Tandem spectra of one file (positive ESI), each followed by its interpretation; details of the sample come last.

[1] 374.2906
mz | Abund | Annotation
125.0962 | 20.58 | C8H13O+
127.1119 | 25.00 | C8H15O+
155.1066 | 25.51 | C9H15O2+
193.1586 | 46.14 | C13H21O+
211.1691 | 81.40 | C13H23O2+
275.2002 | 25.73 | C18H27O2+ (loss of C2H13NO3)
293.2108 | 68.55 | C18H29O3+ (loss of C2H11NO2)
311.2213 | 100.00 | C18H31O4+ (loss of C2H9NO)
312.2248 | 26.12 | 
374.2901 | 24.50 | precursor
Tentative composition C20H40NO5+. This scan alone may not settle the call. Retention 3.4 min.

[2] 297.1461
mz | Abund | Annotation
105.0703 | 6.10 | C8H9+
107.0495 | 52.93 | C7H7O+
108.0528 | 4.95 | 
109.0652 | 4.43 | C7H9O+
111.0807 | 5.08 | C7H11O+
123.0807 | 7.67 | C8H11O+
133.0649 | 100.00 | C9H9O+
134.0682 | 12.38 | 
177.0911 | 5.50 | C11H13O2+
191.1067 | 7.54 | C12H15O2+
Tentative composition C17H22NaO3+. This ion alone may not settle the call. Retention 3.4 min.

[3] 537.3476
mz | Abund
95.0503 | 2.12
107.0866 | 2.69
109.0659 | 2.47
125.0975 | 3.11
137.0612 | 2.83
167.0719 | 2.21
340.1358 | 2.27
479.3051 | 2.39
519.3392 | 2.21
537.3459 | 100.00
Precursor loses H2O to 519.3392. Retention 3.4 min.

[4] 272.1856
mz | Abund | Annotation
81.0712 | 16.86 | 
90.0555 | 100.00 | C3H8NO2+
93.0705 | 13.37 | C7H9+
95.0870 | 18.12 | 
99.0455 | 13.22 | 
107.0506 | 18.44 | 
107.0858 | 13.88 | C8H11+
135.1168 | 19.26 | C10H15+
145.1031 | 12.98 | 
217.1469 | 14.72 | C14H19NO+•
Ion C14H26NO4+, likely [M+H]+ of C14H25NO4; structure open. Likely class: Carboxylic acids and derivatives. Retention 3.4 min.

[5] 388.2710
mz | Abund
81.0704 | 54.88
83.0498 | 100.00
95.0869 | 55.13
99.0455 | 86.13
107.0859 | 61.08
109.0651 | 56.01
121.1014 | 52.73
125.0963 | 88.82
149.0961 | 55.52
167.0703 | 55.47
Small ions: 149.0961 C10H13O+, 125.0963 C8H13O+, 121.1014 C9H13+, 109.0651 C7H9O+, 107.0859 C8H11+, 83.0498 C5H7O+, 81.0704 C6H9+. Retention 3.5 min.

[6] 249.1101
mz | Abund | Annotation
99.0444 | 7.67 | C5H7O2+
107.0494 | 15.17 | C7H7O+
131.0856 | 5.70 | C10H11+
145.1012 | 7.92 | C11H13+
159.0802 | 7.06 | C11H11O+ (loss of CH7NaO3)
173.0960 | 20.08 | C12H13O+ (loss of H5NaO3)
187.1116 | 12.47 | 
215.1065 | 13.02 | 
233.1170 | 10.23 | 
249.1097 | 100.00 | precursor
Ion C12H18NaO4+, likely [M+Na]+ of C12H18O4; structure open. This scan alone may not settle the call. Retention 3.4 min.

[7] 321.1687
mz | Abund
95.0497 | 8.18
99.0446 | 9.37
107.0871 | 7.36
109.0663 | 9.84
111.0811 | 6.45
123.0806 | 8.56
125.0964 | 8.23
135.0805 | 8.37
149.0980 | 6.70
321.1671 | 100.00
Small ions: 135.0805 C9H11O+, 125.0964 C8H13O+, 123.0806 C8H11O+, 111.0811 C7H11O+, 99.0446 C5H7O2+, 95.0497 C6H7O+. Retention 3.4 min.

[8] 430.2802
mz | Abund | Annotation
95.0860 | 38.23 | C7H11+
97.1016 | 46.90 | C7H13+
99.0445 | 54.49 | C5H7O2+
107.0871 | 37.96 | 
123.0821 | 64.11 | 
125.0978 | 100.00 | 
183.1016 | 36.84 | C10H15O3+
189.1122 | 57.76 | C9H17O4+
287.1537 | 50.00 | 
349.2009 | 70.56 | C20H29O5+ (loss of C2H11NO2)
Composition C22H40NO7+; not identified further. Retention 3.4 min.

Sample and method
Listed for the study as a whole: Homo sapiens, environmental samples
Mass spectrometer: Orbitrap (Q-Exactive)
Preparation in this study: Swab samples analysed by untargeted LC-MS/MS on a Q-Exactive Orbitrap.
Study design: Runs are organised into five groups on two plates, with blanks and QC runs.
Material: swab
